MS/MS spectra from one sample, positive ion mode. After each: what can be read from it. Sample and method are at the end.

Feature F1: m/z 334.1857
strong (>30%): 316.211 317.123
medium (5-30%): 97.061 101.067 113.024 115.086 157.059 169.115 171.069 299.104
Composition C15H28NO7+; not identified further. A better scan would help confirm this. Some main peaks are unassigned, so the spectrum may be mixed. tR 3.2 min.

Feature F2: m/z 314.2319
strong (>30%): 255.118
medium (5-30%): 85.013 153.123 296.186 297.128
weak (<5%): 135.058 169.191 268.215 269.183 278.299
Composition C17H32NO4+; not identified further. A better scan would help confirm this. tR 3.2 min.

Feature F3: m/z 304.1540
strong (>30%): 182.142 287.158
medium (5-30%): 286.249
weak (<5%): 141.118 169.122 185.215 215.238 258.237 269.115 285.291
Best ion formula, uncertain: C17H22NO4+. A better scan would help confirm this. tR 3.3 min.

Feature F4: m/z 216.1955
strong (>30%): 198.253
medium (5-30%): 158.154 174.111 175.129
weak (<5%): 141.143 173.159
C12H26NO2+; most likely C12H25NO2 as [M+H]+. No structure assigned. tR 3.3 min.

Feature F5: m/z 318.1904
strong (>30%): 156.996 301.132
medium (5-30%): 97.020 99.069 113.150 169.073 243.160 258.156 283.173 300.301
Composition C15H28NO6+; not identified further. A better scan would help confirm this. Some main peaks are unassigned, so the spectrum may be mixed. tR 3.4 min.

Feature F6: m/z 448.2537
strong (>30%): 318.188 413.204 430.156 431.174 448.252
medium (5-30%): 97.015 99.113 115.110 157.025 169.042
No annotation. tR 3.4 min.

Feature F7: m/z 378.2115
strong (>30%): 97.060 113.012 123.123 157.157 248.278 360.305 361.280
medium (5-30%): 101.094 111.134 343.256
Best ion formula, uncertain: C17H32NO8+. A better scan would help confirm this. Some main peaks are unassigned, so the spectrum may be mixed. tR 3.5 min.

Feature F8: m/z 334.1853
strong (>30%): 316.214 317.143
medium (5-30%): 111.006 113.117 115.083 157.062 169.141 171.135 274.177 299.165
Composition C15H28NO7+; not identified further. A better scan would help confirm this. Some main peaks are unassigned, so the spectrum may be mixed. tR 3.5 min.

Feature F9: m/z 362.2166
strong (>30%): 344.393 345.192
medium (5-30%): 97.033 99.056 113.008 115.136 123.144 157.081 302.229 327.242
Composition C17H32NO7+; not identified further. A better scan would help confirm this. tR 3.6 min.

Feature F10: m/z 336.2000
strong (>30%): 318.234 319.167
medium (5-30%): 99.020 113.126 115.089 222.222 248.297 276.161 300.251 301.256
Best ion formula, uncertain: C15H30NO7+. A better scan would help confirm this. tR 3.6 min.

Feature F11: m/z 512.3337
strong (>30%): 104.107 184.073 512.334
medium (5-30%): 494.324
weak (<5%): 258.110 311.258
A weak lead: LPC 16:0;O, C24H50NO8P, [M+H]+. tR 3.7 min.
Peak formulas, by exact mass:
m/z 512.334 precursor
m/z 494.324 C24H49NO7P+ (loss of H2O)
m/z 184.073 C5H15NO4P+
m/z 104.107 C5H14NO+

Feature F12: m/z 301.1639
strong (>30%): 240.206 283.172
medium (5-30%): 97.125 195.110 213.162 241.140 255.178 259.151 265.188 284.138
Mass differences fit NH3 to 284.138, HCl to 265.188. tR 3.8 min.

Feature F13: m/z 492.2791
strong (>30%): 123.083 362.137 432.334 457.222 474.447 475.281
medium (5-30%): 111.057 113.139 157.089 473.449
Composition C23H42NO10+; not identified further. A better scan would help confirm this. tR 3.9 min.

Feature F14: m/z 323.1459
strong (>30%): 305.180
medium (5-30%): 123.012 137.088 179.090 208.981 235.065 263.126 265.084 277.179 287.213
Best ion formula, uncertain: C15H24NaO6+. Another ion of the same compound would help confirm this. tR 4.0 min.

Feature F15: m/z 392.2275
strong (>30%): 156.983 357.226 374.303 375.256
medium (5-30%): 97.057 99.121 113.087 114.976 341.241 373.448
Best ion formula, uncertain: C18H34NO8+. A better scan would help confirm this. tR 4.0 min.

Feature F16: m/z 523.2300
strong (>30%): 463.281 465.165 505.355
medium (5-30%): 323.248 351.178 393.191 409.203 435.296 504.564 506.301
Best ion formula, uncertain: C28H36NaO8+. A better scan would help confirm this. tR 4.0 min.

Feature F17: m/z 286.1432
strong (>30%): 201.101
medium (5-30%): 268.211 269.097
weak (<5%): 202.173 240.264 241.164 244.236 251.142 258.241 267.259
Best ion formula, uncertain: C17H20NO3+. A better scan would help confirm this. tR 4.1 min.

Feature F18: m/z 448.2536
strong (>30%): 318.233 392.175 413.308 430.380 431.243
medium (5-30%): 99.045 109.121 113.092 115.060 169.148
Not annotated. tR 4.2 min.

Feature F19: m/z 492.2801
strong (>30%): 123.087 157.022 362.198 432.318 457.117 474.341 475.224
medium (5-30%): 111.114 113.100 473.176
Composition C23H42NO10+; not identified further. A better scan would help confirm this. tR 4.2 min.

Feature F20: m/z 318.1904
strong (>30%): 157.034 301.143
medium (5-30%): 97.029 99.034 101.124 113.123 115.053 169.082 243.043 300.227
Composition C15H28NO6+; not identified further. A better scan would help confirm this. Some main peaks are unassigned, so the spectrum may be mixed. tR 4.3 min.

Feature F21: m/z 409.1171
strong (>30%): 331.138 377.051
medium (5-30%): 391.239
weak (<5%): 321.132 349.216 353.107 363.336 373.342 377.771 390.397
Likely metal adduct ion. A better scan would help confirm this. tR 4.4 min.

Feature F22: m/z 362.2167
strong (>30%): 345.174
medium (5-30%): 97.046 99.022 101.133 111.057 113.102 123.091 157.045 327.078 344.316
Composition C17H32NO7+; not identified further. A better scan would help confirm this. Some main peaks are unassigned, so the spectrum may be mixed. tR 4.4 min.

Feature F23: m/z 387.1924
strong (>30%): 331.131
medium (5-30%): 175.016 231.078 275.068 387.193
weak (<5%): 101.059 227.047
Mass differences fit C4H8 to 331.131. Tentative formulas, best first: C19H32O6P+ 0.57; C24H28NaO3+ 0.08. Under C19H32O6P+: assigned ions: 331.131 C15H24O6P+, 275.068 C11H16O6P+, 231.078 C10H16O4P+, 175.016 C6H8O4P+. tR 4.5 min.

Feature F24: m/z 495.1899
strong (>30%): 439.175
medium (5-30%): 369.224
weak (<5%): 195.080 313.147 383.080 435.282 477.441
Tentative formulas, best first: C22H31N4O7S+ 0.09. tR 4.6 min.

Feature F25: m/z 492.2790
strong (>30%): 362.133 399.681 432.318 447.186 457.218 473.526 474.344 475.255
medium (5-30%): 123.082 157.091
Composition C23H42NO10+; not identified further. A better scan would help confirm this. tR 4.9 min.

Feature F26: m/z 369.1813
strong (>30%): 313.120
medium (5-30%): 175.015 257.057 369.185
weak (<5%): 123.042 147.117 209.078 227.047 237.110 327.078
Best ion formula, uncertain: C21H25N2O4+. A better scan would help confirm this. tR 4.9 min.

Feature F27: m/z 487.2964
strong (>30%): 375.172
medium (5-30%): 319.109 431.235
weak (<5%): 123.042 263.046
Tentatively CC(C)(C)c1cc2c(c(C(C)(C)C)c1)OP(=O)(O)Oc1c(cc(C(C)(C)C)cc1C(C)(C)C)C2 (C29H43O4P, [M+H]+). Class: Organic phosphoric acids and derivatives. tR 4.9 min.
Candidates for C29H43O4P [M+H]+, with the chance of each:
CC(C)(C)c1cc2c(c(C(C)(C)C)c1)OP(=O)(O)Oc1c(cc(C(C)(C)C)cc1C(C)(C)C)C2, p=0.54
CC(C)(C)c1ccc2c(C(C)(C)C)c1Cc1c(C(C)(C)C)ccc(c1C(C)(C)C)OP(=O)(O)O2, p=0.04
COP1(=O)Oc2c(cc(C(C)(C)C)cc2C(C)(C)C)-c2cc(C(C)(C)C)cc(C(C)(C)C)c2O1, p=0.04
CC(C)(C)c1cc2c(c(C(C)(C)C)c1)Cc1c(cc(C(C)(C)C)cc1C(C)(C)C)OP(=O)(O)O2, p=0.04
other, p=0.34
Peak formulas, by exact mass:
m/z 431.235 C25H36O4P+ (loss of C4H8)
m/z 375.172 C21H28O4P+
m/z 319.109 C17H20O4P+

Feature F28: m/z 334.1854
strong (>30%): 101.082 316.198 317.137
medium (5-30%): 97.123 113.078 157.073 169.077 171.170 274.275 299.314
Composition C15H28NO7+; not identified further. A better scan would help confirm this. Some main peaks are unassigned, so the spectrum may be mixed. tR 5.0 min.

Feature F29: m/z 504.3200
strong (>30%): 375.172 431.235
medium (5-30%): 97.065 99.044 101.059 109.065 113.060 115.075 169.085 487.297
Small ions: 115.075 C6H11O2+, 113.060 C6H9O2+, 109.065 C7H9O+, 101.059 C5H9O2+, 99.044 C5H7O2+, 97.065 C6H9O+. tR 5.0 min.

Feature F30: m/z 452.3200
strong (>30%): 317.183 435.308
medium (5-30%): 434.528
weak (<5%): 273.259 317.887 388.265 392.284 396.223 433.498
Composition C22H46NO8+; not identified further. A better scan would help confirm this. Some main peaks are unassigned, so the spectrum may be mixed. tR 5.1 min.

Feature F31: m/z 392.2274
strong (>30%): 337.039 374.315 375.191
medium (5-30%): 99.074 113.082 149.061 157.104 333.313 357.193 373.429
Best ion formula, uncertain: C18H34NO8+. A better scan would help confirm this. tR 5.2 min.

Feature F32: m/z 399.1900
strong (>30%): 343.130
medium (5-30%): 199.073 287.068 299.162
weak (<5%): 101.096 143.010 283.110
Best ion formula, uncertain: C22H27N2O5+. A better scan would help confirm this. tR 5.3 min.

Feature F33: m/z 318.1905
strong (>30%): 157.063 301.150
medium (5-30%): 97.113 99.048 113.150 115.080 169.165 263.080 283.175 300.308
Composition C15H28NO6+; not identified further. A better scan would help confirm this. tR 5.3 min.

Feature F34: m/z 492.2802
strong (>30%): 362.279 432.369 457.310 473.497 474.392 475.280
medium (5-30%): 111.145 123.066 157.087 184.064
Best ion formula, uncertain: C23H42NO10+. A better scan would help confirm this. tR 5.4 min.

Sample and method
Instrument: LTQ Velos ETD
Study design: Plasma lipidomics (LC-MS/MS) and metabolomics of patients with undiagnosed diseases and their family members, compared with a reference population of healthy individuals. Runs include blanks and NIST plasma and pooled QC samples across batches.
Method: LC-MS/MS lipidomics, positive mode
Run type: pooled QC
Data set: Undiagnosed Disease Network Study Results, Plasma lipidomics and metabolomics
